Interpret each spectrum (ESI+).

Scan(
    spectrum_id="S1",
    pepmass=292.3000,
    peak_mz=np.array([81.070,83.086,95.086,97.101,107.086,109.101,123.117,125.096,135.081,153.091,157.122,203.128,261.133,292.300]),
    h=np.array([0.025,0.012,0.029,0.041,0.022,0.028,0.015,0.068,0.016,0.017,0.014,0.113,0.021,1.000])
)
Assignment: Best ion formula, uncertain: C20H38N+. Elutes at 563 s.

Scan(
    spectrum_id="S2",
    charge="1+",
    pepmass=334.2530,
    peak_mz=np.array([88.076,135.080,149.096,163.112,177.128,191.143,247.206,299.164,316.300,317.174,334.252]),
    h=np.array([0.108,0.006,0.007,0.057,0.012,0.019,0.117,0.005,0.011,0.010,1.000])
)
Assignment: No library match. Formula: undetermined. Small ions: 88.076 C4H10NO+. Elutes at 550 s.

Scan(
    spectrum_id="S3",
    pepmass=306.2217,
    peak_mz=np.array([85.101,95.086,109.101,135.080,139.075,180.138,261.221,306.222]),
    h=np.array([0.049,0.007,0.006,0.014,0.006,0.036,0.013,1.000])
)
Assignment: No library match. Formula: undetermined. Small ions: 109.101 C8H13+, 95.086 C7H11+, 85.101 C6H13+. Elutes at 552 s.

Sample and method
Source given for the study: environmental samples
Acquired on: Q Exactive
Study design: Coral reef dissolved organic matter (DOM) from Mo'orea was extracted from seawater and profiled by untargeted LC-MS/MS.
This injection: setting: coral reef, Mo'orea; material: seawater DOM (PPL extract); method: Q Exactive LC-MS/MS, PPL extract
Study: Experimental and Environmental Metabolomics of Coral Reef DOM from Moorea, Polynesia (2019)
